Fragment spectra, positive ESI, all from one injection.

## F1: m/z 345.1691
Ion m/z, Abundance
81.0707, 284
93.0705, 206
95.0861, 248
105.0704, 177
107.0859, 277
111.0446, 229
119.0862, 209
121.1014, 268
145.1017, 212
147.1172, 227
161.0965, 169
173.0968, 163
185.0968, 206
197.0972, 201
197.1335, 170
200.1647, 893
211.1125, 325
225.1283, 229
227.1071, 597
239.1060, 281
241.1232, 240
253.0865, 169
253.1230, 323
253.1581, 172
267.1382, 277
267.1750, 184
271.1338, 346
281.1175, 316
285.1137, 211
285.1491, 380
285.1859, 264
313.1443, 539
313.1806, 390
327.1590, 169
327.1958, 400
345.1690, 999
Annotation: Ion C20H25O5+, likely [M+H]+ of C20H24O5; structure open. Confidence 0.70. Elutes at 313 s.
Annotated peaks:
81.0707: C6H9+
93.0705: C7H9+
95.0861: C7H11+
105.0704: C8H9+
107.0859: C8H11+
111.0446: C6H7O2+
119.0862: C9H11+
121.1014: C9H13+
145.1017: C11H13+
147.1172: C11H15+
161.0965: C11H13O+
173.0968: C12H13O+
185.0968: C13H13O+
197.0972: C14H13O+
197.1335: C15H17+
211.1125: C15H15O+
225.1283: C16H17O+
227.1071: C15H15O2+
241.1232: C16H17O2+
253.1230: C17H17O2+ (loss of C3H8O3)
267.1382: C18H19O2+ (loss of C2H6O3)
267.1750: C19H23O+ (loss of CH2O4)
271.1338: C17H19O3+ (loss of C3H6O2)
281.1175: C18H17O3+ (loss of C2H8O2)
285.1137: C17H17O4+ (loss of C3H8O)
285.1491: C18H21O3+ (loss of C2H4O2)
313.1443: C19H21O4+ (loss of CH4O)
327.1590: C20H23O4+ (loss of H2O)
345.1690: precursor

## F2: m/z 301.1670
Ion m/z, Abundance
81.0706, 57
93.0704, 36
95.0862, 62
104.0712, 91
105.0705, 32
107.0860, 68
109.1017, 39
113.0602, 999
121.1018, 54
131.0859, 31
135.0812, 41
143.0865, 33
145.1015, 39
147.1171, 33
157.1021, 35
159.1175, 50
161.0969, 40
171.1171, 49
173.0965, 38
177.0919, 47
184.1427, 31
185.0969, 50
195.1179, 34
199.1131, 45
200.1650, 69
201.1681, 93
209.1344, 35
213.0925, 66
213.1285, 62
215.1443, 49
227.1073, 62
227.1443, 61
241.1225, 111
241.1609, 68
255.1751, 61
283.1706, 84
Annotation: Tentative composition C15H25O6+. This ion alone may not settle the call. Confidence 0.72. Elutes at 314 s.
Annotated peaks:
81.0706: C6H9+
95.0862: C7H11+
107.0860: C8H11+
113.0602: C6H9O2+
121.1018: C9H13+
135.0812: C9H11O+
159.1175: C12H15+
161.0969: C11H13O+
171.1171: C13H15+
185.0969: C13H13O+
199.1131: C14H15O+
213.0925: C14H13O2+ (loss of CH12O4)

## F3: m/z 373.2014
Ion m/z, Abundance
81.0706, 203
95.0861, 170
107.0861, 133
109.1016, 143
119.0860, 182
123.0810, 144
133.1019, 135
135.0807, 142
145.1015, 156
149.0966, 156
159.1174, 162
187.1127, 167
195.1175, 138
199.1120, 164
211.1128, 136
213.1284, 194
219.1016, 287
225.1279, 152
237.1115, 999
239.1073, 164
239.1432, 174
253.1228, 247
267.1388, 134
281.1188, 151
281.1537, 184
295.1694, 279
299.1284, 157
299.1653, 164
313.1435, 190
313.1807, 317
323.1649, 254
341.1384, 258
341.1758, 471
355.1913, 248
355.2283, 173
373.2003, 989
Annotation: Composition C22H29O5+; not identified further. Confidence 1.00. Elutes at 314 s.
Annotated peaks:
81.0706: C6H9+
95.0861: C7H11+
107.0861: C8H11+
109.1016: C8H13+
119.0860: C9H11+
123.0810: C8H11O+
133.1019: C10H13+
135.0807: C9H11O+
145.1015: C11H13+
149.0966: C10H13O+
159.1174: C12H15+
187.1127: C13H15O+
195.1175: C15H15+
199.1120: C14H15O+
211.1128: C15H15O+
213.1284: C15H17O+
219.1016: C13H15O3+
225.1279: C16H17O+
239.1073: C16H15O2+
239.1432: C17H19O+
253.1228: C17H17O2+
267.1388: C18H19O2+
281.1537: C19H21O2+ (loss of C3H8O3)
295.1694: C20H23O2+ (loss of C2H6O3)
299.1284: C18H19O4+ (loss of C4H10O)
299.1653: C19H23O3+ (loss of C3H6O2)
313.1435: C19H21O4+ (loss of C3H8O)
313.1807: C20H25O3+ (loss of C2H4O2)
323.1649: C21H23O3+ (loss of CH6O2)
341.1758: C21H25O4+ (loss of CH4O)
355.1913: C22H27O4+ (loss of H2O)
373.2003: precursor

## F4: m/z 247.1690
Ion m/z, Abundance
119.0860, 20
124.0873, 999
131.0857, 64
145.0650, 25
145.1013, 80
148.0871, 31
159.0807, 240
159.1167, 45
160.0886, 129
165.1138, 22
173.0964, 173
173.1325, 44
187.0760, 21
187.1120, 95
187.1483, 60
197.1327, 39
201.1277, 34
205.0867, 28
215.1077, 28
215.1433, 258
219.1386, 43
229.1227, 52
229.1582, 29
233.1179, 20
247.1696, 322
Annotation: Composition C16H23O2+; not identified further. Elutes at 314 s.

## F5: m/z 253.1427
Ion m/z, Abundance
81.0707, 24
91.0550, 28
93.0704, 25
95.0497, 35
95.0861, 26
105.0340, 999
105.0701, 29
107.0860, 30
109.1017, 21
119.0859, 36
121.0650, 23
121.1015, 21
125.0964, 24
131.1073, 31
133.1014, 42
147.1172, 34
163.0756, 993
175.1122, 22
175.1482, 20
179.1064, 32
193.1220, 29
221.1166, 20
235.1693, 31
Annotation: Ion C14H21O4+, likely [M+H]+ of C14H20O4; structure open. Likely class: Benzene and substituted derivatives. This scan alone may not settle the call. Confidence 0.87. Elutes at 314 s.
Annotated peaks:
105.0340: C7H5O+
133.1014: C10H13+
163.0756: C10H11O2+ (loss of C4H10O2)

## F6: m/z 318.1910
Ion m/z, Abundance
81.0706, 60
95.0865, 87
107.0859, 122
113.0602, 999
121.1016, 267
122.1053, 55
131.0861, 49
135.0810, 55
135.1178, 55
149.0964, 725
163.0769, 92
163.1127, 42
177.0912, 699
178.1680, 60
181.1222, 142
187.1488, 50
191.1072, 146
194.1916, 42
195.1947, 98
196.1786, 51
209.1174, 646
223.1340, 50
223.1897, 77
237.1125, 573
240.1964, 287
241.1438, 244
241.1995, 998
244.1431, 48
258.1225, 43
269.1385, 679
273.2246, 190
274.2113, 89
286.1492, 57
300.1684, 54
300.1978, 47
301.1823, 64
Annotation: Composition C15H28NO6+; not identified further. This scan alone may not settle the call. Confidence 0.96. Elutes at 316 s.
Annotated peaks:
81.0706: C6H9+
95.0865: C7H11+
107.0859: C8H11+
113.0602: C6H9O2+
121.1016: C9H13+
131.0861: C10H11+
135.0810: C9H11O+
135.1178: C10H15+
149.0964: C10H13O+
163.0769: C10H11O2+
163.1127: C11H15O+
181.1222: C11H17O2+
187.1488: C14H19+
191.1072: C12H15O2+
194.1916: C13H24N+
209.1174: C12H17O3+
223.1340: C13H19O3+ (loss of C2H9NO3)
237.1125: C13H17O4+ (loss of C2H11NO2)
240.1964: C14H26NO2+ (loss of CH2O4)
241.1438: C13H21O4+ (loss of C2H7NO2)
269.1385: C14H21O5+ (loss of CH7NO)

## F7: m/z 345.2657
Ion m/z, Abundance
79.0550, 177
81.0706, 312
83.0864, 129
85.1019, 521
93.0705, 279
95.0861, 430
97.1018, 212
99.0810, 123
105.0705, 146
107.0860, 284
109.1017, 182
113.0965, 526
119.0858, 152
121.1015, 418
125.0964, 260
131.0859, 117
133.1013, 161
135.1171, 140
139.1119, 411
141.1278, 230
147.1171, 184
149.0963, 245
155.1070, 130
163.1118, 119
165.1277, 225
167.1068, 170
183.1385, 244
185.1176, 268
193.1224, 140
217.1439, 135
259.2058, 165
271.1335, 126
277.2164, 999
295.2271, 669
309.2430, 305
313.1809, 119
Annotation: A weak lead: FA 18:1;O3 methyl ester, C19H36O5, [M+H]+. Confidence 0.53. Elutes at 318 s.
Annotated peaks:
79.0550: C6H7+
81.0706: C6H9+
83.0864: C6H11+
85.1019: C6H13+
93.0705: C7H9+
95.0861: C7H11+
97.1018: C7H13+
99.0810: C6H11O+
105.0705: C8H9+
107.0860: C8H11+
109.1017: C8H13+
113.0965: C7H13O+
119.0858: C9H11+
121.1015: C9H13+
125.0964: C8H13O+
131.0859: C10H11+
133.1013: C10H13+
135.1171: C10H15+
139.1119: C9H15O+
141.1278: C9H17O+
147.1171: C11H15+
149.0963: C10H13O+
155.1070: C9H15O2+
163.1118: C11H15O+
165.1277: C11H17O+
167.1068: C10H15O2+
183.1385: C11H19O2+
185.1176: C10H17O3+
217.1439: C11H21O4+
259.2058: C18H27O+ (loss of CH10O4)
277.2164: C18H29O2+ (loss of CH8O3)
295.2271: C18H31O3+ (loss of CH6O2)
309.2430: C19H33O3+ (loss of 2 H2O)

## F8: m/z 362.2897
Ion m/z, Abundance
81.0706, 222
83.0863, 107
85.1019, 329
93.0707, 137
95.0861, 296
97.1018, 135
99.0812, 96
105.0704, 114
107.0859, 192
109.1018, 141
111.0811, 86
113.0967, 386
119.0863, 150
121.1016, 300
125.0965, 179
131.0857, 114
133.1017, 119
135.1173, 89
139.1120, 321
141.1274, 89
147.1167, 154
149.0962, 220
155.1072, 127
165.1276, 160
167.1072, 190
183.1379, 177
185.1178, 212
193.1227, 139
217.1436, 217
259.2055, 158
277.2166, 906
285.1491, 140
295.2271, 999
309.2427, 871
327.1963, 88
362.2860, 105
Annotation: A weak lead: FA 18:1;O3 methyl ester, C19H36O5, [M+NH4]+. Confidence 0.56. Elutes at 318 s.
Annotated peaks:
81.0706: C6H9+
83.0863: C6H11+
85.1019: C6H13+
93.0707: C7H9+
95.0861: C7H11+
97.1018: C7H13+
99.0812: C6H11O+
105.0704: C8H9+
107.0859: C8H11+
109.1018: C8H13+
111.0811: C7H11O+
113.0967: C7H13O+
119.0863: C9H11+
121.1016: C9H13+
125.0965: C8H13O+
131.0857: C10H11+
133.1017: C10H13+
135.1173: C10H15+
139.1120: C9H15O+
141.1274: C9H17O+
147.1167: C11H15+
149.0962: C10H13O+
155.1072: C9H15O2+
165.1276: C11H17O+
167.1072: C10H15O2+
183.1379: C11H19O2+
185.1178: C10H17O3+
193.1227: C12H17O2+
217.1436: C11H21O4+
259.2055: C18H27O+
277.2166: C18H29O2+ (loss of CH11NO3)
295.2271: C18H31O3+ (loss of CH9NO2)
309.2427: C19H33O3+ (loss of 2 H2O + NH3)

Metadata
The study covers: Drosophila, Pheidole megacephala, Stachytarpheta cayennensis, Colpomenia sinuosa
Acquired on: Q Exactive
Preparation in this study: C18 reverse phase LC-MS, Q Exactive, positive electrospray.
Sample metadata: method: C18 reverse phase, positive mode, Q Exactive; extract: methanol (100%); material: seawater dissolved organic matter; latitude and longitude as deposited: 21.63 N, 158.04 W
Dataset: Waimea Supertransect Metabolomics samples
